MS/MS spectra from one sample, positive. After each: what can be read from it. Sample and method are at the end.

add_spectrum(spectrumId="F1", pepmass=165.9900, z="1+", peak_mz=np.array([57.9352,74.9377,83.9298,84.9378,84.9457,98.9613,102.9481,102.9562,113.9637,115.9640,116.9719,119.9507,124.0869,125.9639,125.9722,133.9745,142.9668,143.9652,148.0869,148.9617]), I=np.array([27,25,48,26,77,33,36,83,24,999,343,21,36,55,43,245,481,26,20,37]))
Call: Likely inorganic or metal-containing ion. Estimated probability 0.80. RT 360 s.

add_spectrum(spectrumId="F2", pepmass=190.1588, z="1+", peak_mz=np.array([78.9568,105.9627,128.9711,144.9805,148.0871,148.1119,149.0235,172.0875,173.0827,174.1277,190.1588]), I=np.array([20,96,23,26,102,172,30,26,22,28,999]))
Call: Ion formula C13H20N+; adduct and structure open. This scan alone may not settle the call. RT 361 s.

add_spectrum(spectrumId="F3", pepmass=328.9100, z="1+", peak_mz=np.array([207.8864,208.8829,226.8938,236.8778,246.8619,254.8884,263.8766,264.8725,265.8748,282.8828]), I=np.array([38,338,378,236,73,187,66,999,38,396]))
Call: Likely inorganic or metal-containing ion. Estimated probability 0.80. RT 362 s.

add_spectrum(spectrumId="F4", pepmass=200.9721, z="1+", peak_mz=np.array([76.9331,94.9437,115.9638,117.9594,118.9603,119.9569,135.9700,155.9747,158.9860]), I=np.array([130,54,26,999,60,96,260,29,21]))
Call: Likely inorganic or metal-containing ion. Estimated probability 0.80. RT 362 s.

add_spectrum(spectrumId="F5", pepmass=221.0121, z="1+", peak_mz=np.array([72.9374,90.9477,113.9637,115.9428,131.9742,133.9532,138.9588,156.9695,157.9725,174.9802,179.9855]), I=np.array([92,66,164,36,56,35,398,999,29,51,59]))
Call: Likely inorganic or metal-containing ion. Estimated probability 0.80. RT 362 s.

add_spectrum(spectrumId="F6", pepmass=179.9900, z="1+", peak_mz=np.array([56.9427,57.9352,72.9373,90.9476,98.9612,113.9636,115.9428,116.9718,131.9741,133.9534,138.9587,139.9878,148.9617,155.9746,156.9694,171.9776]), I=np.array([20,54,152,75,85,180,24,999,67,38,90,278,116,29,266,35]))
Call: Likely inorganic or metal-containing ion. Estimated probability 0.80. RT 362 s.

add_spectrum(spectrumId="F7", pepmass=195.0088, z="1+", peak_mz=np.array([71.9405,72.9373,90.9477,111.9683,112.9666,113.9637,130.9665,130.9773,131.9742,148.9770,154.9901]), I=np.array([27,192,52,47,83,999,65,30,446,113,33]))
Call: Likely inorganic or metal-containing ion. Estimated probability 0.80. RT 363 s.

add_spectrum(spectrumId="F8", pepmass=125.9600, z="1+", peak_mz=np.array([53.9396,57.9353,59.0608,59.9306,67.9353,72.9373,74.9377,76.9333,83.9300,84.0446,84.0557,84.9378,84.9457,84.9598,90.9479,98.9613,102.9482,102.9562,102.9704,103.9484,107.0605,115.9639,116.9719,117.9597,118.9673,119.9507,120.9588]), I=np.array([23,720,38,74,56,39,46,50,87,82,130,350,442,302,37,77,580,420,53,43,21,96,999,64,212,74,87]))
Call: Likely inorganic or metal-containing ion. Estimated probability 0.80. RT 363 s.

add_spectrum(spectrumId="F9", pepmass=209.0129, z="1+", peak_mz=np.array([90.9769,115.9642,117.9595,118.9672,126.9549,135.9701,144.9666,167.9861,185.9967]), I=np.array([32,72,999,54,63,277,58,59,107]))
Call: Likely inorganic or metal-containing ion. Estimated probability 0.80. RT 363 s.

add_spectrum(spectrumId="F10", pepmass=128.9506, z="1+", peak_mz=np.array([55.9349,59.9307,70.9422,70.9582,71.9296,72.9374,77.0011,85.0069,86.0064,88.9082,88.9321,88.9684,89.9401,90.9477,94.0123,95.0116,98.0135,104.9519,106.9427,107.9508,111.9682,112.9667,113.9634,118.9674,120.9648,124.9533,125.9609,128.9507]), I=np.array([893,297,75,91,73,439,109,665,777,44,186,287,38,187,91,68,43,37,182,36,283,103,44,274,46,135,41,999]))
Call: Likely inorganic or metal-containing ion. Estimated probability 0.80. RT 365 s.

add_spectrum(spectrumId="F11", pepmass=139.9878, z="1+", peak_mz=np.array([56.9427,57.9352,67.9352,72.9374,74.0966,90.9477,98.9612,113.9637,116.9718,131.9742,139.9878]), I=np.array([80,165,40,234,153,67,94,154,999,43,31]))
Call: Likely inorganic or metal-containing ion. Estimated probability 0.80. RT 366 s.

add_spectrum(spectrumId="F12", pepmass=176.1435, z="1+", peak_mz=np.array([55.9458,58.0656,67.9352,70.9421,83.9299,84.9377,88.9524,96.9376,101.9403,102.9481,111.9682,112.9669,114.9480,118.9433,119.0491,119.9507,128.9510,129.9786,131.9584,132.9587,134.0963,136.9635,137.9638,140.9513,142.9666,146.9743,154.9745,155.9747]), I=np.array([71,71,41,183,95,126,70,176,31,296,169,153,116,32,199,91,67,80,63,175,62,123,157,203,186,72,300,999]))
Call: Likely inorganic or metal-containing ion. Estimated probability 0.80. RT 366 s.

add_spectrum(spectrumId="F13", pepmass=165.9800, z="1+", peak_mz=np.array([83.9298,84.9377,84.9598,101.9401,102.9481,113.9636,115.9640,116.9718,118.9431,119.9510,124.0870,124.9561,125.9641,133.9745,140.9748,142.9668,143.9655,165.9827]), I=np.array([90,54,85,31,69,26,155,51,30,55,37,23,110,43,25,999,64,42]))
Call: Likely inorganic or metal-containing ion. Estimated probability 0.80. RT 367 s.

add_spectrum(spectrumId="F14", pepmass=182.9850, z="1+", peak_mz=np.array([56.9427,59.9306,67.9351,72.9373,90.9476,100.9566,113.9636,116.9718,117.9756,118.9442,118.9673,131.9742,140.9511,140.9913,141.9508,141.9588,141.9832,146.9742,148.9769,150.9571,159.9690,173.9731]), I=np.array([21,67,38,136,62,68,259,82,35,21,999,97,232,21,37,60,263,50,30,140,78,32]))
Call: Likely inorganic or metal-containing ion. Estimated probability 0.80. RT 367 s.

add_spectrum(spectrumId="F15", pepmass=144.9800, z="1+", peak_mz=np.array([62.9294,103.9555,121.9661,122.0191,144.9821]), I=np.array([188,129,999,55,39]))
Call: Likely inorganic or metal-containing ion. Estimated probability 0.80. RT 367 s.

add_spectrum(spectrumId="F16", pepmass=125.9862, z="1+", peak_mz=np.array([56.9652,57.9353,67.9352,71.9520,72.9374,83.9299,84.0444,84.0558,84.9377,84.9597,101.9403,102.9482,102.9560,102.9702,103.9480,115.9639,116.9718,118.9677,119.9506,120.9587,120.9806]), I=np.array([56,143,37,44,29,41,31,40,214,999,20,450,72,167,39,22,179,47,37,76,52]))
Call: Likely inorganic or metal-containing ion. Estimated probability 0.80. RT 367 s.

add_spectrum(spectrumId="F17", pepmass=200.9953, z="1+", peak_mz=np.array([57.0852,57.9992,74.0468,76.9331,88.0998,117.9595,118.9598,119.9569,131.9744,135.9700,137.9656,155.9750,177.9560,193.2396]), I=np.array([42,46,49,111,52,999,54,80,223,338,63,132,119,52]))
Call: Likely inorganic or metal-containing ion. Estimated probability 0.80. RT 368 s.

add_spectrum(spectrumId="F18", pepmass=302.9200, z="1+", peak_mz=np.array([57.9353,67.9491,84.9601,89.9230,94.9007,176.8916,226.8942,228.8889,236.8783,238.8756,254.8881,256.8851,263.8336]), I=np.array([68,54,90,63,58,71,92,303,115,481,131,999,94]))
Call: Likely inorganic or metal-containing ion. Estimated probability 0.80. RT 369 s.

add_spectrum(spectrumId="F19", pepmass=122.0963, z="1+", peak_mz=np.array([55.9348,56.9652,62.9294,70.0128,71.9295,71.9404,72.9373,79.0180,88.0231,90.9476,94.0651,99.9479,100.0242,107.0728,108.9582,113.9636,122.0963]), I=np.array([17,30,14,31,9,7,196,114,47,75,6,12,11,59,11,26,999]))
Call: Best ion formula, uncertain: C8H12N+. The call may need more than this one scan. RT 370 s.

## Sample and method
Mass spectrometer: Q Exactive
Study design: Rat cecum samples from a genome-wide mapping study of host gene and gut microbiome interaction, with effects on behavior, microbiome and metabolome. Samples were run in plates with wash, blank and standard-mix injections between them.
Run type: blank
Method: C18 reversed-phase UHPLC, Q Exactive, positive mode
Project: SEED - Rat Cecum
